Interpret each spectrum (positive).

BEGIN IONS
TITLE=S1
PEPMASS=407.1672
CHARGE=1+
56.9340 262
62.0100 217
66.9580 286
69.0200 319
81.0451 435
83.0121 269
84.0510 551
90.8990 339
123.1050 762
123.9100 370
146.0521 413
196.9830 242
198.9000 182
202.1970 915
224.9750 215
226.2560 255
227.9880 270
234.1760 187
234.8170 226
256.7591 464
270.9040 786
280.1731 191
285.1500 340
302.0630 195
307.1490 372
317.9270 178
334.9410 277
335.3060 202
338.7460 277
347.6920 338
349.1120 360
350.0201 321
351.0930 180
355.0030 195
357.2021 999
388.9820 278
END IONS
Unassigned. RT 283 s.

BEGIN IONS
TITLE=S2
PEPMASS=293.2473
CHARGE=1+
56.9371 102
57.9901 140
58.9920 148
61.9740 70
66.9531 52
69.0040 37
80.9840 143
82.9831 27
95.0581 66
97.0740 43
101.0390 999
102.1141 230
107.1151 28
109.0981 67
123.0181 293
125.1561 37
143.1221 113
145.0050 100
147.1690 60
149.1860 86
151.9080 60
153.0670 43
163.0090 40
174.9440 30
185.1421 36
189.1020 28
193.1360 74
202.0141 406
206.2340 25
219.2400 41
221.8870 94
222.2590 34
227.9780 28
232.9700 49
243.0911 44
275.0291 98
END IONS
Ion formula probably C19H33O2+. Much of the strong signal is not assigned to this ion. RT 278 s.

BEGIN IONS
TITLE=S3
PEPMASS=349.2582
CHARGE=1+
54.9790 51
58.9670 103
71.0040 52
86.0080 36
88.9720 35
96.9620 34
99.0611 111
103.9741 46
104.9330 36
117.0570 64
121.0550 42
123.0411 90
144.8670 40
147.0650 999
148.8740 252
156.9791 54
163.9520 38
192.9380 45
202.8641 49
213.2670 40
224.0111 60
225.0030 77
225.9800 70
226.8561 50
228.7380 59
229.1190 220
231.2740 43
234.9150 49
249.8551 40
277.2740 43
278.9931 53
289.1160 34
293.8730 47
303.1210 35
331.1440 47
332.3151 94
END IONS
Ion formula probably C18H37O6+. Estimated probability 0.54. RT 283 s.

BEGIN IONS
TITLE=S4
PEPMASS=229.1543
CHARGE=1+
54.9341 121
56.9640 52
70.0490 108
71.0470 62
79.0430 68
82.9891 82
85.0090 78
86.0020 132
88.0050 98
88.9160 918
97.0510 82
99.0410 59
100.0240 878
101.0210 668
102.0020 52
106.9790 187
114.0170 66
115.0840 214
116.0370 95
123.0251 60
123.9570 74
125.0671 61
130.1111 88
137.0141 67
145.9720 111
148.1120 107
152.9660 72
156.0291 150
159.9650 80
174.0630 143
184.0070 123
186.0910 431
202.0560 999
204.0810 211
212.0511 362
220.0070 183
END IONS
Ion formula probably C11H21N2O3+. This scan alone may not settle the call. Much of the strong signal is not assigned to this ion. RT 283 s.

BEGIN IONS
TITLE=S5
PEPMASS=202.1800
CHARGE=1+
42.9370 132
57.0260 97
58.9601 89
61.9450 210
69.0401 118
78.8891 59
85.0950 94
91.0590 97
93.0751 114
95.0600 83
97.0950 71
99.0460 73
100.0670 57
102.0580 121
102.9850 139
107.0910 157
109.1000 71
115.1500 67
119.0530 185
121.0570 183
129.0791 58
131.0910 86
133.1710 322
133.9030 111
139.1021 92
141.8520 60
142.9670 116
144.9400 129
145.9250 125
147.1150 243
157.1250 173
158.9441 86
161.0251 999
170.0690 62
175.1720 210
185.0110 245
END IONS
Ion formula probably C11H24NO2+. Much of the strong signal is not assigned to this ion. RT 267 s.

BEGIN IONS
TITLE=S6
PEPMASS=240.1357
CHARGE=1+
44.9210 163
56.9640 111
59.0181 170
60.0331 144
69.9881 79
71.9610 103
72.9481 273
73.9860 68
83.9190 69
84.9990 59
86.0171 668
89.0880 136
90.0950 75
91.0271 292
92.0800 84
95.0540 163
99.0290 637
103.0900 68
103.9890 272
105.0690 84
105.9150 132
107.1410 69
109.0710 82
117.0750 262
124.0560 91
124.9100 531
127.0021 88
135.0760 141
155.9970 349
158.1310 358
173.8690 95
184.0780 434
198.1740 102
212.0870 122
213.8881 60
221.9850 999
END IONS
Ion formula probably C11H23KNO2+. This ion alone may not settle the call. Much of the strong signal is not assigned to this ion. RT 268 s.

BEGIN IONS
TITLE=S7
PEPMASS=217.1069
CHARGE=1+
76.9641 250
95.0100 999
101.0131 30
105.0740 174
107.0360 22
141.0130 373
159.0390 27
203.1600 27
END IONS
Ion formula probably C10H17O5+. This ion alone may not settle the call. Much of the strong signal is not assigned to this ion. RT 267 s.

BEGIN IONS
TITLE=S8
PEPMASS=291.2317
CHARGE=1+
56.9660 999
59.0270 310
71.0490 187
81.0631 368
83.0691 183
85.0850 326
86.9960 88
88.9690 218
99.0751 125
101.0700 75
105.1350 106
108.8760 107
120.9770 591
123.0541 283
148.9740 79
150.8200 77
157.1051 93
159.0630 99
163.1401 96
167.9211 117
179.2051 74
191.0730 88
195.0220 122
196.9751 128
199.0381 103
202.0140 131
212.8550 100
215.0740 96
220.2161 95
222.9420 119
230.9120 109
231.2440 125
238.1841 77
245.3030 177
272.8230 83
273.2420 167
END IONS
Ion formula probably C19H31O2+. Much of the strong signal is not assigned to this ion. RT 277 s.

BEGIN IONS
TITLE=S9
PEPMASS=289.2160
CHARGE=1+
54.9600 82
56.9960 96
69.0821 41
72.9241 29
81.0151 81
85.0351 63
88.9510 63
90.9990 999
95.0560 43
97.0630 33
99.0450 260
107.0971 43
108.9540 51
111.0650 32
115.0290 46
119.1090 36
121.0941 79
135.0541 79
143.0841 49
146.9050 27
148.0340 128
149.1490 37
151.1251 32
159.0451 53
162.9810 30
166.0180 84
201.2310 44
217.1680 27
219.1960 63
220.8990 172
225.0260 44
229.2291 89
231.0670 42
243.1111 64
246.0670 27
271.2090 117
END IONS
Ion formula probably C19H29O2+. Much of the strong signal is not assigned to this ion. RT 273 s.

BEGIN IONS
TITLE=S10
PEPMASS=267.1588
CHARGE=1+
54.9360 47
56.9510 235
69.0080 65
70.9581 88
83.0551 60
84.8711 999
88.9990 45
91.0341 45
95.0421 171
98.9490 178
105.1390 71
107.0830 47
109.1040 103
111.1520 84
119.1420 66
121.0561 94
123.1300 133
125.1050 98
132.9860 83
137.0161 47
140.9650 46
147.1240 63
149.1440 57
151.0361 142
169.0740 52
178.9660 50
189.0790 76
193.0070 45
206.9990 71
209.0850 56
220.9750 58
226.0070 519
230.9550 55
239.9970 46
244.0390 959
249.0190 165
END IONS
Unassigned. RT 271 s.

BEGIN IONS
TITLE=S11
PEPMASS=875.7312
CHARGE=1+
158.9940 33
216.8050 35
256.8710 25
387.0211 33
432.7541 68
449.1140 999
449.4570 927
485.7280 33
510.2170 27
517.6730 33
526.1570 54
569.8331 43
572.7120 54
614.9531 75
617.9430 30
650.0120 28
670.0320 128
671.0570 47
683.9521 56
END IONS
Ion formula probably C52H100NaO8+. This ion alone may not settle the call. Much of the strong signal is not assigned to this ion. RT 277 s.

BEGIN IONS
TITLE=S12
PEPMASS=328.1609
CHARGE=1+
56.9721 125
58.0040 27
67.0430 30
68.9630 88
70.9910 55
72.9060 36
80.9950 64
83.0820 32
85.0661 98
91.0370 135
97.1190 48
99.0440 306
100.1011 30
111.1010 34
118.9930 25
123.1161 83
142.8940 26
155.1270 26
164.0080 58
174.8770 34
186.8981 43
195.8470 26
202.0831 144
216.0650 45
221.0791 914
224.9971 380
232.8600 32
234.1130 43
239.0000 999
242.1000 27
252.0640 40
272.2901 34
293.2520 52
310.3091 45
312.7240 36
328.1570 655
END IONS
Unassigned. RT 282 s.

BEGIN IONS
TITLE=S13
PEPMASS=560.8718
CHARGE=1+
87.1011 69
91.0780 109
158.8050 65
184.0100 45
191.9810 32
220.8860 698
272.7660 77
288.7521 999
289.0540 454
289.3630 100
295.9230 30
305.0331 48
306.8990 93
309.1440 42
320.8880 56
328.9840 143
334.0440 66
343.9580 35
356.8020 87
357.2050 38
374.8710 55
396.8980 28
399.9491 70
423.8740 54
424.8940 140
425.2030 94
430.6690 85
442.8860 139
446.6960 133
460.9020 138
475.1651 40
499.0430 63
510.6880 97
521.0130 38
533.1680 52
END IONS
Likely inorganic or metal-containing ion. Estimated probability 0.65. RT 270 s.

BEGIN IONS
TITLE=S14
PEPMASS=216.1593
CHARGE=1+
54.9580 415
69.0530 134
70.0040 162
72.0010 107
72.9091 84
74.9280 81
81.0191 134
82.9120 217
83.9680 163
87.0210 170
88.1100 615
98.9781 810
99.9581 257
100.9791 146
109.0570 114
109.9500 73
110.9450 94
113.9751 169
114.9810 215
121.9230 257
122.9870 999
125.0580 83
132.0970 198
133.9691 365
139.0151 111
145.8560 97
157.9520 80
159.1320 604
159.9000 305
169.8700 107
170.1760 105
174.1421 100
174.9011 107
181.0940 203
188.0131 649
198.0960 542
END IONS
Ion formula probably C11H22NO3+. Much of the strong signal is not assigned to this ion. RT 266 s.

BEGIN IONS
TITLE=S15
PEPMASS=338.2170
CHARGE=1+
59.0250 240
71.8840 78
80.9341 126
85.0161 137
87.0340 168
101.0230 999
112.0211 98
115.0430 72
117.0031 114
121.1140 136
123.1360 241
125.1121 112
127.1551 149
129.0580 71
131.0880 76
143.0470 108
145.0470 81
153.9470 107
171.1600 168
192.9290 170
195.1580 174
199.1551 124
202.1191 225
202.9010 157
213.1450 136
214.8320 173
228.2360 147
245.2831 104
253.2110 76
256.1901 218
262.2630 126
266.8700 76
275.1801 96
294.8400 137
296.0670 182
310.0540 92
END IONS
Not annotated. RT 268 s.

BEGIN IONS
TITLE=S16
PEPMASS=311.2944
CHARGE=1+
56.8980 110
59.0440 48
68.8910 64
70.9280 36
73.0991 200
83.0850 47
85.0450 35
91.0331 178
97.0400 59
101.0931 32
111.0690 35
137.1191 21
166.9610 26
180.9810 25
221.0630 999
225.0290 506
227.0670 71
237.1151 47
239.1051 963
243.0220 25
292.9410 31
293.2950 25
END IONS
Ion formula probably C20H39O2+. Much of the strong signal is not assigned to this ion. RT 281 s.

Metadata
Species: Homo sapiens
Mass spectrometer: Orbitrap Eclipse
Study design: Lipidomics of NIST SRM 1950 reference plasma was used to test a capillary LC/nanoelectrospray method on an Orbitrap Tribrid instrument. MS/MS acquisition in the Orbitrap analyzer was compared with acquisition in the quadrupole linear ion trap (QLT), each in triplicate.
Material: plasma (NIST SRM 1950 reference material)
Method: MS/MS in quadrupole linear ion trap
Data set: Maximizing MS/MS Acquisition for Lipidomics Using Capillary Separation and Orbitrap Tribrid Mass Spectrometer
